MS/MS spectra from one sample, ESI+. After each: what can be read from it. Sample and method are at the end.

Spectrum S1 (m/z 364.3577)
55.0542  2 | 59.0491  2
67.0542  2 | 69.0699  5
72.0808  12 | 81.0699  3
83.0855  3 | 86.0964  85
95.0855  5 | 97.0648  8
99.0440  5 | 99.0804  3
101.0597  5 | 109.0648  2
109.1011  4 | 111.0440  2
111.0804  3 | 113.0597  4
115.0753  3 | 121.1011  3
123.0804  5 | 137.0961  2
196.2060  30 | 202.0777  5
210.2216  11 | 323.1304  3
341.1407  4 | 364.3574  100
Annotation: Tentative composition C24H46NO+. It comes off at 9.6 min.
Peaks:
  364.3574: C24H46NO+ (precursor)
  210.2216: C14H28N+
  196.2060: C13H26N+
  109.1011: C8H13+
  97.0648: C6H9O+
  95.0855: C7H11+
  86.0964: C5H12N+
  72.0808: C4H10N+
  69.0699: C5H9+

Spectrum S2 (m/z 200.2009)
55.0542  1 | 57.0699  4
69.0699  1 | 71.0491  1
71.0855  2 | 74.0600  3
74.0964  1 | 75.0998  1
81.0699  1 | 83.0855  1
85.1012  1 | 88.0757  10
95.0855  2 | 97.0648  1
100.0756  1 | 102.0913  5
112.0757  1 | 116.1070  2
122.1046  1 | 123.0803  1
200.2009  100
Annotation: [M+H]+ of C12H25NO; probably Dodecanamide, CCCCCCCCCCCC(N)=O or a near isomer. Class: Fatty Acyls. It comes off at 9.6 min.
Peaks:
  200.2009: C12H26NO+ (precursor)
  116.1070: C6H14NO+ (C6H12 lost)
  102.0913: C5H12NO+ (C7H14 lost)
  100.0756: C5H10NO+
  97.0648: C6H9O+
  95.0855: C7H11+
  88.0757: C4H10NO+
  85.1012: C6H13+
  83.0855: C6H11+
  81.0699: C6H9+
  74.0964: C4H12N+
  74.0600: C3H8NO+
  71.0855: C5H11+
  71.0491: C4H7O+
  69.0699: C5H9+
  57.0699: C4H9+
  55.0542: C4H7+
Structure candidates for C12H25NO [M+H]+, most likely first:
  Dodecanamide, CCCCCCCCCCCC(N)=O 0.75
  something else 0.25

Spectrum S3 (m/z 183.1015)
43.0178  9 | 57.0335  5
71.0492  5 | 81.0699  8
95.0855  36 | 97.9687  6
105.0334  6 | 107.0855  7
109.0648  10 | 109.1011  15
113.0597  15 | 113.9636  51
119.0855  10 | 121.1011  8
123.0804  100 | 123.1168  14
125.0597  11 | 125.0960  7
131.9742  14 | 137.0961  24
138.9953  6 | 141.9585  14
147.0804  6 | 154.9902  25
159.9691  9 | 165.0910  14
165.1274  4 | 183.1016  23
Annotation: Ion C10H15O3+, likely [M+H]+ of C10H14O3; structure open. It comes off at 9.4 min.
Peaks:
  183.1016: C10H15O3+ (precursor)
  165.0910: C10H13O2+ (H2O lost)
  147.0804: C10H11O+ (2 H2O lost)
  125.0597: C7H9O2+ (C3H6O lost)
  119.0855: C9H11+ (CH2O2 + H2O lost)
  113.0597: C6H9O2+ (C4H6O lost)
  109.1011: C8H13+ (C2H2O3 lost)
  109.0648: C7H9O+ (C3H6O2 lost)
  107.0855: C8H11+ (C2H4O3 lost)
  105.0334: C7H5O+ (C3H10O2 lost)
  95.0855: C7H11+ (C3H4O3 lost)
  81.0699: C6H9+
  71.0492: C4H7O+
  57.0335: C3H5O+
  43.0178: C2H3O+

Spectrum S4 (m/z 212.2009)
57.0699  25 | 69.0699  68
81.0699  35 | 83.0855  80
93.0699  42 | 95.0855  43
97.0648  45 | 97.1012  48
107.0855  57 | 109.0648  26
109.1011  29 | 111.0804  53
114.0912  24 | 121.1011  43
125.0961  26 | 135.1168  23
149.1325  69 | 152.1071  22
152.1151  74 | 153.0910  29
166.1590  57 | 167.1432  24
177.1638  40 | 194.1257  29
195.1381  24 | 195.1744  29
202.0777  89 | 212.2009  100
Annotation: Ion C13H26NO+, likely [M+H]+ of C13H25NO; structure open. It comes off at 9.5 min.
Peaks:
  212.2009: C13H26NO+ (precursor)
  195.1744: C13H23O+ (NH3 lost)
  177.1638: C13H21+ (H2O + NH3 lost)
  167.1432: C11H19O+ (C2H7N lost)
  166.1590: C11H20N+ (C2H6O lost)
  149.1325: C11H17+ (C2H9NO lost)
  135.1168: C10H15+ (C3H11NO lost)
  114.0912: C6H12NO+ (C7H14 lost)
  111.0804: C7H11O+
  109.1011: C8H13+
  109.0648: C7H9O+
  107.0855: C8H11+
  97.1012: C7H13+
  97.0648: C6H9O+
  95.0855: C7H11+
  93.0699: C7H9+
  83.0855: C6H11+
  81.0699: C6H9+
  69.0699: C5H9+
  57.0699: C4H9+

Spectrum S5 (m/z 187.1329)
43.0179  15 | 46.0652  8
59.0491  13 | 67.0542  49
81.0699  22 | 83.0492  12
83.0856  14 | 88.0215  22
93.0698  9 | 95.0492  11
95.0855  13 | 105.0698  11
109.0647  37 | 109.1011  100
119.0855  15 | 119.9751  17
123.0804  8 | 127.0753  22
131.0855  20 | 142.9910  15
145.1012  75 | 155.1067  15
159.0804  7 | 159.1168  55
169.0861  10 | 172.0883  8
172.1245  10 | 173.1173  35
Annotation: Ion C10H19O3+, likely [M+H]+ of C10H18O3; structure open. It comes off at 9.4 min.
Peaks:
  173.1173: C9H17O3+ (CH2 lost)
  155.1067: C9H15O2+ (CH4O lost)
  127.0753: C7H11O2+ (C3H8O lost)
  119.0855: C9H11+ (CH8O3 lost)
  109.1011: C8H13+ (C2H6O3 lost)
  109.0647: C7H9O+ (C3H10O2 lost)
  105.0698: C8H9+ (C2H10O3 lost)
  95.0855: C7H11+ (C3H8O3 lost)
  95.0492: C6H7O+ (C4H12O2 lost)
  93.0698: C7H9+ (C3H10O3 lost)
  83.0856: C6H11+
  83.0492: C5H7O+
  81.0699: C6H9+
  67.0542: C5H7+
  59.0491: C3H7O+
  43.0179: C2H3O+

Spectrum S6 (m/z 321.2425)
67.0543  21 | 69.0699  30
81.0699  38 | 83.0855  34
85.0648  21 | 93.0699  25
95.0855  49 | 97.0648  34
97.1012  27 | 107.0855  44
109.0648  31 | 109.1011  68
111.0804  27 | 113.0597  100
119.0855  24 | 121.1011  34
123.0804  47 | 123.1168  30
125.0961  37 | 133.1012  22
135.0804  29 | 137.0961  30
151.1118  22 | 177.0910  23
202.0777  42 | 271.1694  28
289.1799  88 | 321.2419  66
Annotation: Ion C20H33O3+, likely [M+H]+ of C20H32O3; structure open. This scan alone may not settle the call. It comes off at 9.5 min.
Peaks:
  321.2419: C20H33O3+ (precursor)
  177.0910: C11H13O2+
  151.1118: C10H15O+
  135.0804: C9H11O+
  133.1012: C10H13+
  119.0855: C9H11+
  113.0597: C6H9O2+
  111.0804: C7H11O+
  109.1011: C8H13+
  109.0648: C7H9O+
  107.0855: C8H11+
  97.1012: C7H13+
  97.0648: C6H9O+
  95.0855: C7H11+
  93.0699: C7H9+
  85.0648: C5H9O+
  83.0855: C6H11+
  81.0699: C6H9+
  69.0699: C5H9+
  67.0543: C5H7+

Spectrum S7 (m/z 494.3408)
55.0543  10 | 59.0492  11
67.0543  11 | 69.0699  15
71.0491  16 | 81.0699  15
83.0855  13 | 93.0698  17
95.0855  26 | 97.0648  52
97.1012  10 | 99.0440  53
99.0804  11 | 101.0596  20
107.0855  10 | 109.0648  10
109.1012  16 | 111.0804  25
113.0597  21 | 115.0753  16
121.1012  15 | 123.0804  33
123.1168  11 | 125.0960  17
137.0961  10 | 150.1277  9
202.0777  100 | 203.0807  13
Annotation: Fragments with one fitting formula: 150.1277 C10H16N+, 115.0753 C6H11O2+, 113.0597 C6H9O2+, 111.0804 C7H11O+, 109.1012 C8H13+, 109.0648 C7H9O+, 107.0855 C8H11+, 101.0596 C5H9O2+, 99.0804 C6H11O+, 99.0440 C5H7O2+, 97.1012 C7H13+, 97.0648 C6H9O+, 95.0855 C7H11+, 93.0698 C7H9+, 83.0855 C6H11+, 81.0699 C6H9+, 71.0491 C4H7O+, 69.0699 C5H9+, 67.0543 C5H7+, 59.0492 C3H7O+, 55.0543 C4H7+. Candidate ion formulas, none certain: C27H48N3O3S+ 0.19. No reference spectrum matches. It comes off at 9.6 min.

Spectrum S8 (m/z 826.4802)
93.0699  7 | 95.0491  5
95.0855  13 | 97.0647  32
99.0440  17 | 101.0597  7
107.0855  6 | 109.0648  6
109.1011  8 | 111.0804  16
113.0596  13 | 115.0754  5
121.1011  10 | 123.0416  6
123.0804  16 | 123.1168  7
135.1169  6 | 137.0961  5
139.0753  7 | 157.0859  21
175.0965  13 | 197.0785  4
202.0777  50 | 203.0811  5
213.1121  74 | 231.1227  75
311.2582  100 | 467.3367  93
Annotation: Fragments with one fitting formula: 157.0859 C8H13O3+, 139.0753 C8H11O2+, 135.1169 C10H15+, 113.0596 C6H9O2+, 111.0804 C7H11O+, 109.1011 C8H13+, 109.0648 C7H9O+, 107.0855 C8H11+, 101.0597 C5H9O2+, 99.0440 C5H7O2+, 97.0647 C6H9O+, 95.0855 C7H11+, 93.0699 C7H9+. No confident formula. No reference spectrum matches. It comes off at 9.4 min.

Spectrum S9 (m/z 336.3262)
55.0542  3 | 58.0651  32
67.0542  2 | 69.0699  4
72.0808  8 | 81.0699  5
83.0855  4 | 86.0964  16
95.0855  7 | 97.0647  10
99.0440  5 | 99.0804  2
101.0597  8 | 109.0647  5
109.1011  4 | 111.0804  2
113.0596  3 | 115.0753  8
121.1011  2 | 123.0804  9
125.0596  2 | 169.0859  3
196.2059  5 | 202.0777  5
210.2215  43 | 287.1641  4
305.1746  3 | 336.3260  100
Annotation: Tentative composition C22H42NO+. This spectrum alone may not be enough to confirm it. It comes off at 9.3 min.
Peaks:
  336.3260: C22H42NO+ (precursor)
  210.2215: C14H28N+
  196.2059: C13H26N+
  111.0804: C7H11O+
  109.1011: C8H13+
  109.0647: C7H9O+
  99.0804: C6H11O+
  97.0647: C6H9O+
  95.0855: C7H11+
  86.0964: C5H12N+
  83.0855: C6H11+
  81.0699: C6H9+
  72.0808: C4H10N+
  69.0699: C5H9+
  67.0542: C5H7+
  58.0651: C3H8N+
  55.0542: C4H7+

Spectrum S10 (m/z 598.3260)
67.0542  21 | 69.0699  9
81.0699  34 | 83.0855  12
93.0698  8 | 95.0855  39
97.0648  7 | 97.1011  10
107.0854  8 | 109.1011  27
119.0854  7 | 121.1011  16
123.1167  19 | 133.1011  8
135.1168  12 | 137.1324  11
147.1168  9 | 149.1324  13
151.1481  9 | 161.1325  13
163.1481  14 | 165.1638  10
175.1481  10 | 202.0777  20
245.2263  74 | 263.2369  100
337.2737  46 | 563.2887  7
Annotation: Tentatively the lipid SQMG 18:2 (C27H48O11S, [M+NH4]+). It comes off at 9.6 min.
Peaks:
  563.2887: C27H47O10S+ (H2O + NH3 lost)
  337.2737: C21H37O3+
  263.2369: C18H31O+
  245.2263: C18H29+
  175.1481: C13H19+
  165.1638: C12H21+
  163.1481: C12H19+
  161.1325: C12H17+
  151.1481: C11H19+
  149.1324: C11H17+
  147.1168: C11H15+
  137.1324: C10H17+
  135.1168: C10H15+
  133.1011: C10H13+
  119.0854: C9H11+
  109.1011: C8H13+
  107.0854: C8H11+
  97.1011: C7H13+
  97.0648: C6H9O+
  95.0855: C7H11+
  93.0698: C7H9+
  83.0855: C6H11+
  81.0699: C6H9+
  69.0699: C5H9+
  67.0542: C5H7+

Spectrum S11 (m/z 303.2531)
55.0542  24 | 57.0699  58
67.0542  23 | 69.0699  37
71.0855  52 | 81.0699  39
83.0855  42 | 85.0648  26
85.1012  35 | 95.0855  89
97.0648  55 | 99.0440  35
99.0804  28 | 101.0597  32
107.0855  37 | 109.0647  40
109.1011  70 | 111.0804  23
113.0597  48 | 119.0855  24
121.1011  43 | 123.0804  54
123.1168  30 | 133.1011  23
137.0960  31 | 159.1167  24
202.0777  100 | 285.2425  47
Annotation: Ion C17H35O4+, likely [M+H]+ of C17H34O4; structure open. Class: Fatty Acyls. This scan alone may not settle the call. It comes off at 9.5 min.
Peaks:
  285.2425: C17H33O3+ (H2O lost)
  159.1167: C12H15+
  133.1011: C10H13+
  119.0855: C9H11+
  113.0597: C6H9O2+
  111.0804: C7H11O+
  109.1011: C8H13+
  109.0647: C7H9O+
  107.0855: C8H11+
  101.0597: C5H9O2+
  99.0804: C6H11O+
  99.0440: C5H7O2+
  97.0648: C6H9O+
  95.0855: C7H11+
  85.1012: C6H13+
  85.0648: C5H9O+
  83.0855: C6H11+
  81.0699: C6H9+
  71.0855: C5H11+
  69.0699: C5H9+
  67.0542: C5H7+
  57.0699: C4H9+
  55.0542: C4H7+
Structure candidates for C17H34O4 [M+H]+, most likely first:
  methyl 10,16-dihydroxyhexadecanoate, COC(=O)CCCCCCCCC(O)CCCCCCO 0.25
  methyl 9,16-dihydroxyhexadecanoate, COC(=O)CCCCCCCC(O)CCCCCCCO 0.13
  methyl 7,16-dihydroxyhexadecanoate, COC(=O)CCCCCC(O)CCCCCCCCCO 0.03
  methyl 8,16-dihydroxyhexadecanoate, COC(=O)CCCCCCC(O)CCCCCCCCO 0.03
  something else 0.56

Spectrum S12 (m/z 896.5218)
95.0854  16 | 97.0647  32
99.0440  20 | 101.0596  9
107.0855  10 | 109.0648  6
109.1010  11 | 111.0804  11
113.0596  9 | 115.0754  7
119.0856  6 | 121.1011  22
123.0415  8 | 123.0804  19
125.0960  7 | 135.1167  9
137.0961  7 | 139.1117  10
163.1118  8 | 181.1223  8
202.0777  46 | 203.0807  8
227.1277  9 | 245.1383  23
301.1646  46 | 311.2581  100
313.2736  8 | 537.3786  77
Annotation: Fragments with one fitting formula: 163.1118 C11H15O+, 139.1117 C9H15O+, 135.1167 C10H15+, 119.0856 C9H11+, 115.0754 C6H11O2+, 113.0596 C6H9O2+, 111.0804 C7H11O+, 109.1010 C8H13+, 109.0648 C7H9O+, 107.0855 C8H11+, 101.0596 C5H9O2+, 99.0440 C5H7O2+, 97.0647 C6H9O+, 95.0854 C7H11+. No confident formula. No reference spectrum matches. It comes off at 9.6 min.

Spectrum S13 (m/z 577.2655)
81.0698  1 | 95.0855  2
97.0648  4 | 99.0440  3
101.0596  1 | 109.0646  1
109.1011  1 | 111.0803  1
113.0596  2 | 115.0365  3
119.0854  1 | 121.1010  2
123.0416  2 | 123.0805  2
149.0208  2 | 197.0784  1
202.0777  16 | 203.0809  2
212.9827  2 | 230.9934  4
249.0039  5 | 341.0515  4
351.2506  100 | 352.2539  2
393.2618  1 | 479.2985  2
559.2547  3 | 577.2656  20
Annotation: Ion C25H46NaO11S+, likely [M+Na]+ of C25H46O11S; structure open. Class: Glycerolipids. It comes off at 9.3 min.
Peaks:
  577.2656: C25H46NaO11S+ (precursor)
  351.2506: C19H36NaO4+
  341.0515: C9H18NaO10S+
  230.9934: C6H8NaO6S+

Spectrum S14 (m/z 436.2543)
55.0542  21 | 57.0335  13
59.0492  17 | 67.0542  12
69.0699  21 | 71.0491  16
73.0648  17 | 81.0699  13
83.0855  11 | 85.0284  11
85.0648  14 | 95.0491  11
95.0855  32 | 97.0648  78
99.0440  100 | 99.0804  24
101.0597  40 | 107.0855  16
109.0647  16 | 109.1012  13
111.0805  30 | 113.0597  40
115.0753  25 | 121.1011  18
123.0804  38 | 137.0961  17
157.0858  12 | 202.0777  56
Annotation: Ion C20H38NO9+, likely [M+NH4]+ of C20H34O9; structure open. It comes off at 9.3 min.
Peaks:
  157.0858: C8H13O3+
  115.0753: C6H11O2+
  113.0597: C6H9O2+
  111.0805: C7H11O+
  109.1012: C8H13+
  109.0647: C7H9O+
  107.0855: C8H11+
  101.0597: C5H9O2+
  99.0804: C6H11O+
  99.0440: C5H7O2+
  97.0648: C6H9O+
  95.0855: C7H11+
  95.0491: C6H7O+
  85.0648: C5H9O+
  85.0284: C4H5O2+
  83.0855: C6H11+
  81.0699: C6H9+
  73.0648: C4H9O+
  71.0491: C4H7O+
  69.0699: C5H9+
  67.0542: C5H7+
  59.0492: C3H7O+
  57.0335: C3H5O+
  55.0542: C4H7+

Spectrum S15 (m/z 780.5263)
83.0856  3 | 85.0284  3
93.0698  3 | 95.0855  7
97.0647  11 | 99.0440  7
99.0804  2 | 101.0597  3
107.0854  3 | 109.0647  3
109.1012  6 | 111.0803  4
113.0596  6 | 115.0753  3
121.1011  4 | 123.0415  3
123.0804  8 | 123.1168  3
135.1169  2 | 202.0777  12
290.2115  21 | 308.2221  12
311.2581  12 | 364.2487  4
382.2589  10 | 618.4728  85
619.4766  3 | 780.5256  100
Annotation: Precursor loses C6H10O5 to 618.4728. Fragments with one fitting formula: 113.0596 C6H9O2+, 109.1012 C8H13+, 99.0440 C5H7O2+, 97.0647 C6H9O+, 95.0855 C7H11+. No confident formula. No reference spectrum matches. It comes off at 9.6 min.

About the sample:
Source given for the study: environmental samples
Method: laboratory 19
Extract: PPL solid-phase extraction
Material: algae extract
Study: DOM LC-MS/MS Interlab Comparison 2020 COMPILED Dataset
